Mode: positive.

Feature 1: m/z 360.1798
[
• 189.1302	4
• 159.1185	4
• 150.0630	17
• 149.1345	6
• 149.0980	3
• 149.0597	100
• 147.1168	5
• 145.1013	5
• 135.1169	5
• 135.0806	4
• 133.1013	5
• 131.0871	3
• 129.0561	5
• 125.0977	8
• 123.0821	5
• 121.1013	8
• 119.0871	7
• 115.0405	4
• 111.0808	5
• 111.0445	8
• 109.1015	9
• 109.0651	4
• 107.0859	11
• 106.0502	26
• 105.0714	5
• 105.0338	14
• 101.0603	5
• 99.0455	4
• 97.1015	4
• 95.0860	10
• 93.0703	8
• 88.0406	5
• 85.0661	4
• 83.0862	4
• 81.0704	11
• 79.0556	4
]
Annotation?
Tentative composition C20H26NO5+. This scan alone may not settle the call. Confidence 0.73. Eluted at 5.1 min.
Fragment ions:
  149.0597: C9H9O2+
  147.1168: C11H15+
  145.1013: C11H13+
  135.1169: C10H15+
  133.1013: C10H13+
  121.1013: C9H13+
  111.0808: C7H11O+
  111.0445: C6H7O2+
  109.1015: C8H13+
  109.0651: C7H9O+
  107.0859: C8H11+
  105.0338: C7H5O+
  101.0603: C5H9O2+
  97.1015: C7H13+
  95.0860: C7H11+
  93.0703: C7H9+
  81.0704: C6H9+

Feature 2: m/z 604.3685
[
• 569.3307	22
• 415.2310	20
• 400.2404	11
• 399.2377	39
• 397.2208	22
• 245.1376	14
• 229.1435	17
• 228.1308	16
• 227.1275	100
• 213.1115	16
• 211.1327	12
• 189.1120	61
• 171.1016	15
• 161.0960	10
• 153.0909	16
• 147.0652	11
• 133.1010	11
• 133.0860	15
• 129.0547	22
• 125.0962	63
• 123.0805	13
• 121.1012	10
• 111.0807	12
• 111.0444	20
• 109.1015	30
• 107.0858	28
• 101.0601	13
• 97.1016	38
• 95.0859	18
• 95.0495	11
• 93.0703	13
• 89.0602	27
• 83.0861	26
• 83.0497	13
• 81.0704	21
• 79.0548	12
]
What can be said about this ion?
Likely formula C30H50O11 ([M+NH4]+, ion C30H54NO11+). Confidence 0.76. Eluted at 5.0 min.
Fragment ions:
  569.3307: C30H49O10+ loss of H2O + NH3
  399.2377: C21H35O7+
  397.2208: C21H33O7+
  245.1376: C12H21O5+
  229.1435: C12H21O4+
  227.1275: C12H19O4+
  213.1115: C11H17O4+
  211.1327: C12H19O3+
  189.1120: C9H17O4+
  171.1016: C9H15O3+
  161.0960: C11H13O+
  153.0909: C9H13O2+
  147.0652: C6H11O4+
  133.1010: C10H13+
  133.0860: C6H13O3+
  129.0547: C6H9O3+
  121.1012: C9H13+
  111.0807: C7H11O+
  111.0444: C6H7O2+
  109.1015: C8H13+
  107.0858: C8H11+
  101.0601: C5H9O2+
  97.1016: C7H13+
  95.0859: C7H11+
  95.0495: C6H7O+
  93.0703: C7H9+
  89.0602: C4H9O2+
  83.0861: C6H11+
  83.0497: C5H7O+
  81.0704: C6H9+
  79.0548: C6H7+

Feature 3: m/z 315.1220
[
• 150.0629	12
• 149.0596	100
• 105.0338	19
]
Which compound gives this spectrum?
[M+H]+ of C18H18O5; probably Diethylene glycol dibenzoate, O=C(OCCOCCOC(=O)c1ccccc1)c1ccccc1 or a near isomer. Confidence 0.89. Eluted at 5.0 min.
Possible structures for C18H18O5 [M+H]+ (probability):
  Diethylene glycol dibenzoate, O=C(OCCOCCOC(=O)c1ccccc1)c1ccccc1 0.42
  other 0.58
Fragment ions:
  149.0596: C9H9O2+ loss of C9H10O3
  105.0338: C7H5O+

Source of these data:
Source given for the study: environmental samples
Acquired on: Q-Exactive
Preparation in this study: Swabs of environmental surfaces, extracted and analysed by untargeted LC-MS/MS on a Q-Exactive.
This injection: material: environmental swab; setting: human habitat
Dataset: MS Human Habitat Group 2
